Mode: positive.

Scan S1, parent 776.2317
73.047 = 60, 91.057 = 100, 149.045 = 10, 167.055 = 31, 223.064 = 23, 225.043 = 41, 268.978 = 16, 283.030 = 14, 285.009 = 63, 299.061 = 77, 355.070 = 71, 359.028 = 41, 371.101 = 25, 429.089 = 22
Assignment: Likely siloxane background ion. Confidence 0.95. Eluted at 788 s.

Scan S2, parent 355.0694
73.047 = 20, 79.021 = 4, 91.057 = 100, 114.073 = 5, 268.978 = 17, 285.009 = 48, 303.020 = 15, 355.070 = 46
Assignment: Likely siloxane background ion. Confidence 0.95. Eluted at 789 s.

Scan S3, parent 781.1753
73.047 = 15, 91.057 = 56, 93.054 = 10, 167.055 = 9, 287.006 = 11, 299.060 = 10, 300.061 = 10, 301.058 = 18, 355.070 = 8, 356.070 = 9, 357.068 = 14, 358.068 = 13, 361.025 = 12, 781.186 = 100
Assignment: Low-mass fragments fit 93.054 C3H9O3+. Eluted at 789 s.

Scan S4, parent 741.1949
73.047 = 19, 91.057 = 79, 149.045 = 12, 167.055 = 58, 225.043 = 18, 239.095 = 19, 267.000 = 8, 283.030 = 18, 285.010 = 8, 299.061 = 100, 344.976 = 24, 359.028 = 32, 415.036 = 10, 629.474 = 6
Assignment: Likely siloxane background ion. Confidence 0.95. Eluted at 789 s.

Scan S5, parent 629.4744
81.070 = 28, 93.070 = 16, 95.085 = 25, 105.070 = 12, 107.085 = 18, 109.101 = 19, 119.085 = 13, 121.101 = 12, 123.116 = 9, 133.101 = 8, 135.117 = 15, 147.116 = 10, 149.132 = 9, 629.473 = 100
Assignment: Low-mass fragments fit 149.132 C11H17+, 119.085 C9H11+, 109.101 C8H13+, 107.085 C8H11+, 105.070 C8H9+, 95.085 C7H11+, 93.070 C7H9+, 81.070 C6H9+. Candidate ion formulas, none certain: C37H66NaO6+ 0.13. Eluted at 791 s.

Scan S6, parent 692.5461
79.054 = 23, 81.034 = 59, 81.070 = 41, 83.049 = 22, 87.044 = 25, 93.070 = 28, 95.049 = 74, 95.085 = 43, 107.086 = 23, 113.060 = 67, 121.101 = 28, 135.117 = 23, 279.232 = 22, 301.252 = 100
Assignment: Candidate ion formulas, none certain: C41H74NO7+ 0.90. The first would be C41H73NO7 as [M+H]+. Under C41H74NO7+: fragment formulas: 301.252 C21H33O+, 279.232 C18H31O2+, 113.060 C6H9O2+, 107.086 C8H11+, 95.085 C7H11+, 95.049 C6H7O+, 93.070 C7H9+, 87.044 C4H7O2+, 83.049 C5H7O+, 81.070 C6H9+, 81.034 C5H5O+, 79.054 C6H7+. Eluted at 792 s.

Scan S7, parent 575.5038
71.086 = 21 = C5H11+, 79.054 = 14 = C6H7+, 81.070 = 77 = C6H9+, 83.085 = 19 = C6H11+, 85.101 = 20 = C6H13+, 93.070 = 14 = C7H9+, 95.085 = 64 = C7H11+, 97.101 = 12 = C7H13+, 107.086 = 11 = C8H11+, 109.101 = 38 = C8H13+, 121.102 = 9, 123.117 = 13, 263.237 = 13 = C18H31O+, 575.505 = 100 = C37H67O4+ (precursor)
Assignment: Tentative composition C37H67O4+. A better scan would help confirm this. Confidence 0.76. Eluted at 796 s.

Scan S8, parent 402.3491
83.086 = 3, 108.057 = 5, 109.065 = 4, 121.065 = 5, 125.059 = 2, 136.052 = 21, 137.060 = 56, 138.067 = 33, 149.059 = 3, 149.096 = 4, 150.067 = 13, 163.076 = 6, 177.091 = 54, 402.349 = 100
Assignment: Low-mass fragments fit 149.096 C10H13O+, 137.060 C8H9O2+, 121.065 C8H9O+, 109.065 C7H9O+. Candidate ion formulas, none certain: C23H49NO2P+ 0.12. Eluted at 801 s.

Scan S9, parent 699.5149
95.049 = 5 = C6H7O+, 105.070 = 5 = C8H9+, 119.086 = 10 = C9H11+, 140.133 = 4, 141.098 = 4, 153.971 = 4, 220.158 = 5, 302.258 = 5, 321.240 = 17 = C18H34NaO3+, 401.266 = 29 = C23H38NaO4+, 417.261 = 11 = C23H38NaO5+, 639.496 = 7 = C39H68NaO5+, 675.113 = 4, 699.518 = 100 = C41H72NaO7+ (precursor)
Assignment: Tentative composition C41H72NaO7+. A better scan would help confirm this. Confidence 0.63. Eluted at 802 s.

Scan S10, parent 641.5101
83.086 = 14 = C6H11+, 97.101 = 12 = C7H13+, 106.050 = 35 = C3H8NO3+, 116.034 = 13 = C4H6NO3+, 121.101 = 9, 145.061 = 50 = C5H9N2O3+, 237.221 = 45 = C16H29O+, 266.247 = 18 = C17H32NO+, 294.243 = 39 = C18H32NO2+, 312.253 = 12 = C18H34NO3+, 381.275 = 18 = C21H37N2O4+, 399.286 = 15 = C21H39N2O5+, 623.503 = 9, 641.510 = 100 = C36H69N2O7+ (precursor)
Assignment: C36H69N2O7+; most likely C36H68N2O7 as [M+H]+. No structure assigned. Class: Carboxylic acids and derivatives. Confidence 0.98. Eluted at 804 s.
Chance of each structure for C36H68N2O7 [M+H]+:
  CC(C)CCCCCCCCCCCC(=O)OC(CCCCCCCCCCC(C)C)CC(=O)NCC(=O)NC(CO)C(=O)O (0.10)
  Topostin D (D640), CCCCCCCCCCCCCC(CC(=O)NCC(=O)NC(CO)C(=O)O)OC(=O)CCCCCCCCCCCC(C)C (0.08)
  not listed (0.82)

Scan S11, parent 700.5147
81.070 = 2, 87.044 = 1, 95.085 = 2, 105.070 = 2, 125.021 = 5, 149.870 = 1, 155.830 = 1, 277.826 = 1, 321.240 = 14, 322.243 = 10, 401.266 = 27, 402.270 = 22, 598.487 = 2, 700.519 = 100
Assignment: Low-mass fragments fit 105.070 C8H9+, 95.085 C7H11+, 87.044 C4H7O2+, 81.070 C6H9+. Eluted at 805 s.

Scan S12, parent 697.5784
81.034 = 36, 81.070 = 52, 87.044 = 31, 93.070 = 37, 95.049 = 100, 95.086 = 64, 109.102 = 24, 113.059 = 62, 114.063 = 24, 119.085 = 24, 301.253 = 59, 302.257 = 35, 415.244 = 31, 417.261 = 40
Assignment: Low-mass fragments fit 113.059 C6H9O2+, 109.102 C8H13+, 95.086 C7H11+, 95.049 C6H7O+, 93.070 C7H9+, 87.044 C4H7O2+, 81.070 C6H9+, 81.034 C5H5O+. Eluted at 807 s.

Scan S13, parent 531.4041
71.086 = 9 = C5H11+, 83.086 = 5 = C6H11+, 85.101 = 5 = C6H13+, 97.101 = 7 = C7H13+, 105.000 = 9, 111.117 = 6 = C8H15+, 119.086 = 9 = C9H11+, 137.096 = 4, 147.080 = 5 = C10H11O+, 149.096 = 23 = C10H13O+, 153.091 = 10 = C9H13O2+, 165.091 = 100 = C10H13O2+, 265.107 = 56 = C14H17O5+, 431.386 = 9
Assignment: [M+H]+ of C33H54O5; a weak lead is Cc1c(C)c(OC(=O)CCC(=O)O)c(C)c2c1CCC(C)(CCCC(C)CCCC(C)CCCC(C)C)O2 or something close to it. Confidence 0.53. Eluted at 808 s.
Chance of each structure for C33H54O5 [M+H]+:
  vitamin e succinate, Cc1c(C)c2c(c(C)c1OC(=O)CCC(=O)O)CCC(C)(CCCC(C)CCCC(C)CCCC(C)C)O2 (0.30)
  Cc1c(C)c(OC(=O)CCC(=O)O)c(C)c2c1CCC(C)(CCCC(C)CCCC(C)CCCC(C)C)O2 (0.14)
  C=CC(O)OC(=O)Oc1c(C)c(C)c2c(c1C)CCC(C)(CCCC(C)CCCC(C)CCCC(C)C)O2 (0.08)
  COC(=O)CC(=O)Oc1c(C)c(C)c2c(c1C)CCC(C)(CCCC(C)CCCC(C)CCCC(C)C)O2 (0.07)
  not listed (0.41)

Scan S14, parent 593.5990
309.326 = 28 = C20H41N2+, 310.310 = 100 = C20H40NO+, 327.337 = 19 = C20H43N2O+, 593.597 = 9 = C38H77N2O2+ (precursor)
Assignment: [M+H]+ of C38H76N2O2; a weak lead is CCCCCCCCCCCCCCCCCC(=O)NCCNC(=O)CCCCCCCCCCCCCCCCC or something close to it. Confidence 0.52. Eluted at 809 s.
Chance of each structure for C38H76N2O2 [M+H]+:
  CCCCCCCCCCCCCCCCCC(=O)NCCNC(=O)CCCCCCCCCCCCCCCCC (0.44)
  not listed (0.56)

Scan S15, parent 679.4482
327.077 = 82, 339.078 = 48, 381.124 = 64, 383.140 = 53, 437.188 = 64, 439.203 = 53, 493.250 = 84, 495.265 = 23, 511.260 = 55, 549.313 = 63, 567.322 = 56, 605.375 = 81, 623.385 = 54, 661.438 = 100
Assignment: Mass differences fit H2O to 661.438, C4H8 to 623.385. Candidate ion formulas, none certain: C42H64O5P+ 0.57. The first would be C42H63O5P as [M+H]+. Under C42H64O5P+: main product ions: 661.438 C42H62O4P+, 623.385 C38H56O5P+, 605.375 C38H54O4P+, 567.322 C34H48O5P+, 549.313 C34H46O4P+, 511.260 C30H40O5P+, 495.265 C30H40O4P+, 493.250 C30H38O4P+, 439.203 C26H32O4P+, 437.188 C26H30O4P+, 383.140 C22H24O4P+, 381.124 C22H22O4P+, 339.078 C19H16O4P+, 327.077 C18H16O4P+. Eluted at 809 s.

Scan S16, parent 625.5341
81.070 = 70 = C6H9+, 93.070 = 42 = C7H9+, 95.085 = 76 = C7H11+, 105.070 = 33 = C8H9+, 107.085 = 57 = C8H11+, 109.101 = 64 = C8H13+, 119.085 = 45 = C9H11+, 121.101 = 54, 133.101 = 41, 135.116 = 39, 147.117 = 34, 149.132 = 36 = C11H17+, 159.116 = 39 = C12H15+, 625.535 = 100 = C45H69O+ (precursor)
Assignment: Tentative composition C45H69O+. Confidence 0.58. Eluted at 812 s.

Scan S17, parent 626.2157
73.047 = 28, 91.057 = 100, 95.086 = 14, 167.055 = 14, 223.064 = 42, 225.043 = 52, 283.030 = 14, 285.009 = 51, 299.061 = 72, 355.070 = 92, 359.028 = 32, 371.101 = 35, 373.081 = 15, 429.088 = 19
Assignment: Likely siloxane background ion. Confidence 0.95. Eluted at 814 s.

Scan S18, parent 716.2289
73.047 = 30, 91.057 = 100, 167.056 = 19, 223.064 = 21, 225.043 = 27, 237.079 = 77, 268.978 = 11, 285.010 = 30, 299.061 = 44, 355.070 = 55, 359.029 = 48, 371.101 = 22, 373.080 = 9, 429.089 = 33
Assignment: Likely siloxane background ion. Confidence 0.95. Eluted at 817 s.

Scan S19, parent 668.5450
79.054 = 7 = C6H7+, 81.070 = 13 = C6H9+, 83.049 = 11 = C5H7O+, 87.044 = 7 = C4H7O2+, 95.049 = 71 = C6H7O+, 95.085 = 10 = C7H11+, 113.060 = 62 = C6H9O2+, 128.835 = 5, 145.101 = 5 = C11H13+, 188.025 = 5, 215.235 = 5, 277.252 = 100 = C19H33O+, 295.264 = 42 = C19H35O2+
Assignment: C39H74NO7+; most likely C39H70O7 as [M+NH4]+. No structure assigned. Confidence 0.87. Eluted at 819 s.
Chance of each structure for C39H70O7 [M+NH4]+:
  calamistrin B, CCCCCCCCCCCCC(O)C1CCC(C(CC(O)CCCCCCCCCCCCC2=CC(C)OC2=O)OC(C)=O)O1 (0.06)
  CCCCCCCCCCCCCCC(O)C1CCC(C(CC(O)CCCCCCCCCCC2=CC(C)OC2=O)OC(C)=O)O1 (0.04)
  not listed (0.90)

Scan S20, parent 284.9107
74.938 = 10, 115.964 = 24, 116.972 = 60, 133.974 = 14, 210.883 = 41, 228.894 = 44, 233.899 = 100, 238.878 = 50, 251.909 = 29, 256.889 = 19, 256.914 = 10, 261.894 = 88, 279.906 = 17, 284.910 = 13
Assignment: Likely inorganic or metal-containing ion. Confidence 0.80. Eluted at 821 s.

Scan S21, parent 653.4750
81.070 = 5 = C6H9+, 90.879 = 3, 100.992 = 4, 105.869 = 3, 110.079 = 3, 119.086 = 12 = C9H11+, 167.082 = 4, 373.235 = 36 = C21H34NaO4+, 375.251 = 6 = C21H36NaO4+, 653.474 = 100 = C39H66NaO6+ (precursor)
Assignment: Tentative composition C39H66NaO6+. Eluted at 822 s.

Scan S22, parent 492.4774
82.065 = 10 = C5H8N+, 196.207 = 11 = C13H26N+, 208.206 = 100 = C14H26N+, 226.216 = 12 = C14H28NO+, 236.237 = 4 = C16H30N+, 492.478 = 6 = C32H62NO2+ (precursor)
Assignment: Likely the lipid Cer 32:1;O2 (C32H63NO3, [M+H-H2O]+). Confidence 0.74. Eluted at 823 s.

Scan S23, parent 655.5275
81.070 = 30 = C6H9+, 95.086 = 38 = C7H11+, 97.101 = 29 = C7H13+, 106.050 = 86 = C3H8NO3+, 109.101 = 21 = C8H13+, 116.034 = 29 = C4H6NO3+, 145.061 = 100 = C5H9N2O3+, 233.226 = 16 = C17H29+, 251.237 = 22 = C17H31O+, 280.263 = 49 = C18H34NO+, 308.258 = 89 = C19H34NO2+, 326.269 = 26 = C19H36NO3+, 395.290 = 42 = C22H39N2O4+, 413.300 = 33 = C22H41N2O5+
Assignment: C37H71N2O7+; most likely C37H70N2O7 as [M+H]+. No structure assigned. Confidence 0.98. Eluted at 823 s.
Chance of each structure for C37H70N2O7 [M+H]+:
  CC(C)CCCCCCCCCCCC(=O)OC(CCCCCCCCCCCC(C)C)CC(=O)NCC(=O)NC(CO)C(=O)O (0.30)
  NAGlySer 15:0/17:0, CCCCCCCCCCCCCCC(=O)OC(CCCCCCCC)CCCCCCCC(=O)NCC(=O)NC(CO)C(=O)O (0.03)
  not listed (0.67)

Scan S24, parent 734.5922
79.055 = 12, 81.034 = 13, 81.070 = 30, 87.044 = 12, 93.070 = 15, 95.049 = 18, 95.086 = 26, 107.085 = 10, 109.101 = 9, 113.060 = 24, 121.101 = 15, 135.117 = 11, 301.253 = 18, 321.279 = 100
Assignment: Candidate ion formulas, none certain: C44H80NO7+ 0.89. The first would be C44H79NO7 as [M+H]+. Under C44H80NO7+: peaks explained: 321.279 C21H37O2+, 301.253 C21H33O+, 113.060 C6H9O2+, 109.101 C8H13+, 107.085 C8H11+, 95.086 C7H11+, 95.049 C6H7O+, 93.070 C7H9+, 87.044 C4H7O2+, 81.070 C6H9+, 81.034 C5H5O+, 79.055 C6H7+. Eluted at 823 s.

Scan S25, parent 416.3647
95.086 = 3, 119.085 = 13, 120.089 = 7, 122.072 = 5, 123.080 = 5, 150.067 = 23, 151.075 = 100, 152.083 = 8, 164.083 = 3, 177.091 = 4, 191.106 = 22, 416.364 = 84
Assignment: Low-mass fragments fit 151.075 C9H11O2+, 123.080 C8H11O+, 119.085 C9H11+. Candidate ion formulas, none certain: C24H51NO2P+ 0.12. Eluted at 825 s.

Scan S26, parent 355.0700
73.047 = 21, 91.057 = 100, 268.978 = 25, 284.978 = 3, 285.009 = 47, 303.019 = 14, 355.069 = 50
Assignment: Likely siloxane background ion. Confidence 0.95. Eluted at 828 s.

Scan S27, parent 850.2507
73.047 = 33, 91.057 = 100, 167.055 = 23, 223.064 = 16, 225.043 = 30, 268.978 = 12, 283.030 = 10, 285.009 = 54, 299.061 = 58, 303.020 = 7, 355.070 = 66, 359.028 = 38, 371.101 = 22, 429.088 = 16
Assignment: Likely siloxane background ion. Confidence 0.95. Eluted at 828 s.

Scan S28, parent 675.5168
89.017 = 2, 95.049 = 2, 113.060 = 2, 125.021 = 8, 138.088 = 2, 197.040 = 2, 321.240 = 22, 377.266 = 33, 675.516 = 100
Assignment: Low-mass fragments fit 113.060 C6H9O2+, 95.049 C6H7O+. Candidate ion formulas, none certain: C39H72NaO7+ 0.37. Eluted at 831 s.

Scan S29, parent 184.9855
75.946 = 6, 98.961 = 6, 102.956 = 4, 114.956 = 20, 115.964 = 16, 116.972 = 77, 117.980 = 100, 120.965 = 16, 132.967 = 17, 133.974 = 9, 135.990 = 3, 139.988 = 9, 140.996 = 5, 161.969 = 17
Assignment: Likely inorganic or metal-containing ion. Confidence 0.80. Eluted at 832 s.

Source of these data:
The study covers: Homo sapiens, Solanum lycopersicum
Acquired on: Q Exactive
Study design: Benchmark dataset of mixtures of four extracts (human serum reference material, two human fecal samples, tomato seedling) combined at defined ratios. Runs were acquired on a Q Exactive under three chromatographic conditions to test ordination methods on gradients of sample proportions.
Preparation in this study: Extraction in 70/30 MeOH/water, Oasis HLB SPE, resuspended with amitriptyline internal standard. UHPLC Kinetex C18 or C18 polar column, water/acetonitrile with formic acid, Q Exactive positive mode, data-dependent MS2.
This injection: material: mixture of extracts; method: C18-RTshift chromatography, positive mode, Q Exactive; extract: 70/30 methanol/water, SPE; group: mixture percent fecal 1_fecal 2_tomato_serum: 25_0_75_0
Title: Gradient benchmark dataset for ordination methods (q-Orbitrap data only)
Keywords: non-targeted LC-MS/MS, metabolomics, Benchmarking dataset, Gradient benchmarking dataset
